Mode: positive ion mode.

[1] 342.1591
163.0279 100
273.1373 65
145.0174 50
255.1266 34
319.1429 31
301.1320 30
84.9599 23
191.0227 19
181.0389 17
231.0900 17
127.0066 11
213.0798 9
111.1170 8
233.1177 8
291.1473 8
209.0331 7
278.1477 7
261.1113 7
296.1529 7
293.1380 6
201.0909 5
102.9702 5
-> Likely metal adduct ion. Eluted at 9.5 min.

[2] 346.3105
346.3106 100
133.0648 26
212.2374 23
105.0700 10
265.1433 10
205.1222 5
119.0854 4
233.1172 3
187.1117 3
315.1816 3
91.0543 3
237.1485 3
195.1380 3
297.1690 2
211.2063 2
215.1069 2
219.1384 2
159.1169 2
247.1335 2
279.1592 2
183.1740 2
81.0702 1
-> Small ions: 159.1169 C12H15+, 119.0854 C9H11+, 105.0700 C8H9+, 91.0543 C7H7+, 81.0702 C6H9+. Eluted at 9.8 min.

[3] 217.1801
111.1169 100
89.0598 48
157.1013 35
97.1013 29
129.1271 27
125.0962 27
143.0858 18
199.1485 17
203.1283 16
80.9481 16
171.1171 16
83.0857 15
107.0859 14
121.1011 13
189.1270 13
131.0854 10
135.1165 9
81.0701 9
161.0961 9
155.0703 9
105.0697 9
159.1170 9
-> Small ions: 111.1169 C8H15+, 97.1013 C7H13+, 89.0598 C4H9O2+, 83.0857 C6H11+. Possible markers: 89.0598 (polyethylene glycol unit). Eluted at 9.5 min.

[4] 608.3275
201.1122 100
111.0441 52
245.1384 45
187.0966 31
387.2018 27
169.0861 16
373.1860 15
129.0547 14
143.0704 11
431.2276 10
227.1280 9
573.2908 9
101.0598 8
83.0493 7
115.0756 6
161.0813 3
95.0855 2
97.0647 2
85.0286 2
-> Small ions: 143.0704 C7H11O3+, 129.0547 C6H9O3+, 115.0756 C6H11O2+, 111.0441 C6H7O2+, 101.0598 C5H9O2+, 83.0493 C5H7O+. Eluted at 9.7 min.

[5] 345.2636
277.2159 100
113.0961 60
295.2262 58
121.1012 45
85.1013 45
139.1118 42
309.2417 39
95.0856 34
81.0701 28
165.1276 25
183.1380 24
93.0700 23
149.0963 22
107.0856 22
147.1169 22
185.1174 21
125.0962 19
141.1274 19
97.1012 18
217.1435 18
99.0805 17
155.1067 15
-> Small ions: 155.1067 C9H15O2+, 141.1274 C9H17O+, 139.1118 C9H15O+, 125.0962 C8H13O+, 121.1012 C9H13+, 113.0961 C7H13O+, 107.0856 C8H11+, 99.0805 C6H11O+, 97.1012 C7H13+, 95.0856 C7H11+, 93.0700 C7H9+, 85.1013 C6H13+, 81.0701 C6H9+. Eluted at 9.6 min.

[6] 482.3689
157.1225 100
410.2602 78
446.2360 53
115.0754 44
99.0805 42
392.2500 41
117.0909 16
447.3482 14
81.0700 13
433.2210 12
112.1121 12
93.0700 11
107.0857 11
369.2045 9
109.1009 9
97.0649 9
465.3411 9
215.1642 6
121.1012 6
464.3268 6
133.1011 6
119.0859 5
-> Small ions: 157.1225 C9H17O2+, 133.1011 C10H13+, 121.1012 C9H13+, 119.0859 C9H11+, 117.0909 C6H13O2+, 115.0754 C6H11O2+, 112.1121 C7H14N+, 109.1009 C8H13+, 107.0857 C8H11+, 99.0805 C6H11O+, 97.0649 C6H9O+, 93.0700 C7H9+, 81.0700 C6H9+. Eluted at 9.7 min.

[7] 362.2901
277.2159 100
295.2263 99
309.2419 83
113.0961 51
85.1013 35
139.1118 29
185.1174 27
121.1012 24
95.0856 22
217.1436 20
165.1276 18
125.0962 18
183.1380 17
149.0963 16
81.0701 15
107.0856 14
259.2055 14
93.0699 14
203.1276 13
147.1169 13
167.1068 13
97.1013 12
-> Small ions: 149.0963 C10H13O+, 147.1169 C11H15+, 139.1118 C9H15O+, 125.0962 C8H13O+, 121.1012 C9H13+, 113.0961 C7H13O+, 107.0856 C8H11+, 97.1013 C7H13+, 95.0856 C7H11+, 93.0699 C7H9+, 85.1013 C6H13+, 81.0701 C6H9+. Eluted at 9.6 min.

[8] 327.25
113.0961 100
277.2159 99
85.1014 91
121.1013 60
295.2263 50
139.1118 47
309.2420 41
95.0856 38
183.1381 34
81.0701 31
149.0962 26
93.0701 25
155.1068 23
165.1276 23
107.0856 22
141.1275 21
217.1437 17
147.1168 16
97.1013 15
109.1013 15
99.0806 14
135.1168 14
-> Small ions: 121.1013 C9H13+, 113.0961 C7H13O+, 109.1013 C8H13+, 107.0856 C8H11+, 99.0806 C6H11O+, 97.1013 C7H13+, 95.0856 C7H11+, 93.0701 C7H9+, 85.1014 C6H13+, 81.0701 C6H9+. Eluted at 9.6 min.

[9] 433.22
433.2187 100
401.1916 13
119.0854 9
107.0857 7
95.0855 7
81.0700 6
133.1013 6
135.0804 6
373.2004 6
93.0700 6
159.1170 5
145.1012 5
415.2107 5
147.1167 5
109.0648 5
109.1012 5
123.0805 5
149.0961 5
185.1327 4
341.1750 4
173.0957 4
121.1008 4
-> Small ions: 159.1170 C12H15+, 149.0961 C10H13O+, 147.1167 C11H15+, 145.1012 C11H13+, 135.0804 C9H11O+, 133.1013 C10H13+, 123.0805 C8H11O+, 121.1008 C9H13+, 119.0854 C9H11+, 109.1012 C8H13+, 109.0648 C7H9O+, 107.0857 C8H11+, 95.0855 C7H11+, 93.0700 C7H9+, 81.0700 C6H9+. Eluted at 9.7 min.

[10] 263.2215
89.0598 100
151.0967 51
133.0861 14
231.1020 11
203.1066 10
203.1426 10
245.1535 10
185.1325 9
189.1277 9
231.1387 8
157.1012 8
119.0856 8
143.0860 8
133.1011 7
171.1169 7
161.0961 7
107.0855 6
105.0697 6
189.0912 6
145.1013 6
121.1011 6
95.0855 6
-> Small ions: 133.0861 C6H13O3+, 89.0598 C4H9O2+. Possible markers: 89.0598 (polyethylene glycol unit). Eluted at 9.5 min.

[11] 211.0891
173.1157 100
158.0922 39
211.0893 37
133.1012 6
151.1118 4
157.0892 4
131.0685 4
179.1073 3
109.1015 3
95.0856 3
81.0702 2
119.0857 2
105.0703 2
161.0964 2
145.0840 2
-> Small ions: 133.1012 C10H13+. Eluted at 9.8 min.

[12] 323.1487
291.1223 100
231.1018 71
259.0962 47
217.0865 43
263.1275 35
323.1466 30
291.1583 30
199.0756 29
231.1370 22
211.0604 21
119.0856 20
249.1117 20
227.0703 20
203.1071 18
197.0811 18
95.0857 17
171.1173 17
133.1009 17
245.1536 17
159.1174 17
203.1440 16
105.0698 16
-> Small ions: 171.1173 C13H15+, 159.1174 C12H15+, 133.1009 C10H13+, 119.0856 C9H11+, 105.0698 C8H9+, 95.0857 C7H11+. Eluted at 9.5 min.

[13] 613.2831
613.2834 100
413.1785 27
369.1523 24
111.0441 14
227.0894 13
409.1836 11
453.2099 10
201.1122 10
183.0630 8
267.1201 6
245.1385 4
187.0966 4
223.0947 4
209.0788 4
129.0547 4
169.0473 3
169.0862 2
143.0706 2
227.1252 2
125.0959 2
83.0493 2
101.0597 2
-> Small ions: 143.0706 C7H11O3+, 129.0547 C6H9O3+, 111.0441 C6H7O2+, 101.0597 C5H9O2+, 83.0493 C5H7O+. Eluted at 9.6 min.

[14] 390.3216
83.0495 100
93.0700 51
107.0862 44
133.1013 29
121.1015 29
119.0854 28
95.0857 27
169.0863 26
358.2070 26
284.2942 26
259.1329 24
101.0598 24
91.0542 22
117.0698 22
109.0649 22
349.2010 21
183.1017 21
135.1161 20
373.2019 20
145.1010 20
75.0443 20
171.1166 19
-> Small ions: 171.1166 C13H15+, 145.1010 C11H13+, 133.1013 C10H13+, 121.1015 C9H13+, 119.0854 C9H11+, 117.0698 C9H9+, 109.0649 C7H9O+, 107.0862 C8H11+, 101.0598 C5H9O2+, 95.0857 C7H11+, 93.0700 C7H9+, 91.0542 C7H7+, 83.0495 C5H7O+, 75.0443 C3H7O2+. Possible markers: 91.0542 (benzyl or tropylium). Eluted at 9.7 min.

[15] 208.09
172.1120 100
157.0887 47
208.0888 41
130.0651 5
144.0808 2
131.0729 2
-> Small ions: 172.1120 C12H14N+, 130.0651 C9H8N+. Eluted at 9.8 min.

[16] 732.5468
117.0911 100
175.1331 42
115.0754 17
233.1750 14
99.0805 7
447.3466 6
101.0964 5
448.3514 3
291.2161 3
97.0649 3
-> Small ions: 117.0911 C6H13O2+, 115.0754 C6H11O2+, 99.0805 C6H11O+. Eluted at 9.8 min.

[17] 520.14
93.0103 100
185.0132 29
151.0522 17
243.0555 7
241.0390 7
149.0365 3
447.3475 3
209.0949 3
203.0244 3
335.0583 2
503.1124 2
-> Unassigned. Eluted at 9.5 min.

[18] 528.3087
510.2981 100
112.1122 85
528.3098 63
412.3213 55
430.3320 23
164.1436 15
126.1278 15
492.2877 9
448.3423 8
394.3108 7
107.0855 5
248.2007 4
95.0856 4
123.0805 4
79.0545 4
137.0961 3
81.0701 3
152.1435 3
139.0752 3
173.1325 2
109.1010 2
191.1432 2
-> Small ions: 164.1436 C11H18N+, 126.1278 C8H16N+, 112.1122 C7H14N+, 107.0855 C8H11+. Eluted at 9.6 min.

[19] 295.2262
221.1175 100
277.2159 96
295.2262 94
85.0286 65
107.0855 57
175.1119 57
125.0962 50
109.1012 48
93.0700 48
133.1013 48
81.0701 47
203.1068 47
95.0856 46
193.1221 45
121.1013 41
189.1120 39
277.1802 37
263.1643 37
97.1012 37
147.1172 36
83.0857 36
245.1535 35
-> Small ions: 147.1172 C11H15+, 133.1013 C10H13+, 125.0962 C8H13O+, 121.1013 C9H13+, 109.1012 C8H13+, 107.0855 C8H11+, 97.1012 C7H13+, 95.0856 C7H11+, 93.0700 C7H9+, 85.0286 C4H5O2+, 83.0857 C6H11+, 81.0701 C6H9+. Eluted at 9.6 min.

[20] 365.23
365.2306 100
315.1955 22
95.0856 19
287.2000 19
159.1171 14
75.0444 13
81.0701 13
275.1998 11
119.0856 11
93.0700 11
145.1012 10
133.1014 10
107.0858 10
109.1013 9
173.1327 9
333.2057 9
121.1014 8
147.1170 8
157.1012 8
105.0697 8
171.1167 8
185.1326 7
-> Small ions: 173.1327 C13H17+, 171.1167 C13H15+, 159.1171 C12H15+, 157.1012 C12H13+, 147.1170 C11H15+, 145.1012 C11H13+, 133.1014 C10H13+, 121.1014 C9H13+, 119.0856 C9H11+, 109.1013 C8H13+, 107.0858 C8H11+, 105.0697 C8H9+, 95.0856 C7H11+, 93.0700 C7H9+, 81.0701 C6H9+, 75.0444 C3H7O2+. Eluted at 9.8 min.

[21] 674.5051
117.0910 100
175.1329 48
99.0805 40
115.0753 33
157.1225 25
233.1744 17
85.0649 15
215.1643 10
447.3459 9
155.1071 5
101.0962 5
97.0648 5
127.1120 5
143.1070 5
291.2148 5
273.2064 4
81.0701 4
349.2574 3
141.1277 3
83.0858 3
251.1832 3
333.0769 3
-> Small ions: 157.1225 C9H17O2+, 155.1071 C9H15O2+, 143.1070 C8H15O2+, 127.1120 C8H15O+, 117.0910 C6H13O2+, 115.0753 C6H11O2+, 101.0962 C6H13O+, 99.0805 C6H11O+, 97.0648 C6H9O+, 85.0649 C5H9O+. Eluted at 9.6 min.

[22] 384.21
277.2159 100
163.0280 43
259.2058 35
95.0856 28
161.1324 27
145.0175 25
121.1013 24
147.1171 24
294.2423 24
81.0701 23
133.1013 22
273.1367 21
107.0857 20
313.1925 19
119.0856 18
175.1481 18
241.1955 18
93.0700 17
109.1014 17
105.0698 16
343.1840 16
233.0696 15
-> Small ions: 161.1324 C12H17+, 147.1171 C11H15+, 133.1013 C10H13+, 121.1013 C9H13+, 119.0856 C9H11+, 109.1014 C8H13+, 107.0857 C8H11+, 105.0698 C8H9+, 95.0856 C7H11+, 93.0700 C7H9+, 81.0701 C6H9+. Eluted at 9.5 min.

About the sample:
Source given for the study: environmental samples
Acquired on: Q Exactive
Run details: extract: PPL solid phase extraction; setting: coral reef; material: coral reef seawater dissolved organic matter
Title: Coral Reef DOM - HRAMP
Keywords: Coral reef, DOM, Dissolved Organic Matter, Environmental Metabolomics
Repository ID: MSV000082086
